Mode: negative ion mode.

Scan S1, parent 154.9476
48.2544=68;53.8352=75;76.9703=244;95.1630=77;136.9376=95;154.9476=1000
Ion formula probably C2H3O4S2-. A better scan would help confirm this. The spectrum may be mixed. RT 17.3 min. CE 77.
Peak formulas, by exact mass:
  76.9703 = CHO2S-
  136.9376 = C2HO3S2-
  154.9476 = C2H3O4S2- (precursor)

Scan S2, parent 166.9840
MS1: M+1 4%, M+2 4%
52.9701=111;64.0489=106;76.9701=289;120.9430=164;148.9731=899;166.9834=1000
Likely inorganic or metal-containing ion. RT 17.3 min. CE 77.

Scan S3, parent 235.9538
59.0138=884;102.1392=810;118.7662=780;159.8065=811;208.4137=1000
Likely inorganic or metal-containing ion. A better scan would help confirm this. RT 17.3 min. CE 77.

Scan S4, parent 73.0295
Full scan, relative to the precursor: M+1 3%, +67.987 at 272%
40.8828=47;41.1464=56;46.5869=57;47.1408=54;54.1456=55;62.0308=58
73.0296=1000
Ion formula probably C3H5O2-. A better scan would help confirm this. RT 17.4 min. CE 77.

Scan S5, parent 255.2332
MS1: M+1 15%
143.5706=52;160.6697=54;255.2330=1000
The ion is C16H31O2-. A better scan would help confirm this. RT 17.3 min. CE 77.

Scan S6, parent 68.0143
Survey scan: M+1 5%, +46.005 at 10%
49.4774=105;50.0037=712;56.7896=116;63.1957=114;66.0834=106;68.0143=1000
Likely formula C3H3NO ([M-H]-, ion C3H2NO-). A better scan would help confirm this. RT 17.3 min. CE 77.
Peak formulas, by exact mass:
  50.0037 = C3N-
  68.0143 = C3H2NO- (precursor)

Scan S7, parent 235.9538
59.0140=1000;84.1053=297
Likely inorganic or metal-containing ion. A better scan would help confirm this. RT 17.3 min. CE 77.

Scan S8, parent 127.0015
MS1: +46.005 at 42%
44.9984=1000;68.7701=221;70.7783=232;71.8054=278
Reads as salt cluster ion (C3H4O4Na-). A better scan would help confirm this. RT 17.3 min. CE 77.

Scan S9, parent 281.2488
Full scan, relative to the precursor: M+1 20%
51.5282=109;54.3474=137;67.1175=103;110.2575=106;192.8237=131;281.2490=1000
The ion is C18H33O2-. A better scan would help confirm this. RT 17.3 min. CE 77.

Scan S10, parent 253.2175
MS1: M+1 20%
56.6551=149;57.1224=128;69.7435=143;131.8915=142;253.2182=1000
The ion is C16H29O2-. A better scan would help confirm this. RT 17.3 min. CE 77.

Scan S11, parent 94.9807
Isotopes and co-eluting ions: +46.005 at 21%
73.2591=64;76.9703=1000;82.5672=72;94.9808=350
Likely formula CH4O3S ([M-H]-, ion CH3O3S-). A better scan would help confirm this. RT 17.3 min. CE 77.
Peak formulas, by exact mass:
  76.9703 = CHO2S-
  94.9808 = CH3O3S- (precursor)
Structure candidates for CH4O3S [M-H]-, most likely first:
  Methanesulfonic acid, CS(=O)(=O)O 0.29
  C=S(=O)(O)O 0.05
  hydroxymethanesulfinic acid, O=S(O)CO 0.03
  none of these 0.63

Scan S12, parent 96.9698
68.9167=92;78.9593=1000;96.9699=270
Ion formula probably CH2ClO3-. A better scan would help confirm this. RT 17.3 min. CE 77.
Peak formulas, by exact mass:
  78.9593 = CClO2-
  96.9699 = CH2ClO3- (precursor)
Structure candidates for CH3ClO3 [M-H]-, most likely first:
  chloromethanetriol, OC(O)(O)Cl 0.23
  none of these 0.77

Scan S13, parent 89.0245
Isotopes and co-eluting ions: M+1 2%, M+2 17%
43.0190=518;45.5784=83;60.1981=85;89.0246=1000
The ion is C3H5O3-. A better scan would help confirm this. RT 17.3 min. CE 77.
Peak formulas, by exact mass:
  43.0190 = C2H3O-
  89.0246 = C3H5O3- (precursor)

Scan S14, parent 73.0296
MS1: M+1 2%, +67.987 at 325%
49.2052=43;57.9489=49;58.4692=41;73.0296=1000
The ion is C3H5O2-. A better scan would help confirm this. RT 17.3 min. CE 77.

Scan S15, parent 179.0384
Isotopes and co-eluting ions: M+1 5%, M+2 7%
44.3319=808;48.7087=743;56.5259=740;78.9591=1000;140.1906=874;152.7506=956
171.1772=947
Ion formula probably C6H11O4S-. A better scan would help confirm this. Much of the strong signal is not assigned to this ion. RT 17.3 min. CE 77.

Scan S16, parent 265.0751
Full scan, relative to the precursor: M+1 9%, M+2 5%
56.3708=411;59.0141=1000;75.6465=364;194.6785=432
Ion formula probably C10H17O6S-. A better scan would help confirm this. Much of the strong signal is not assigned to this ion. RT 17.3 min. CE 77.

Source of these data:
Sample origin: Escherichia coli
Mass spectrometer: Thermo Orbitrap Exploris 240
Time: 2 h
Strain: clinical isolate
Material: bacterial cell pellet
Dose: 4x MIC
Study: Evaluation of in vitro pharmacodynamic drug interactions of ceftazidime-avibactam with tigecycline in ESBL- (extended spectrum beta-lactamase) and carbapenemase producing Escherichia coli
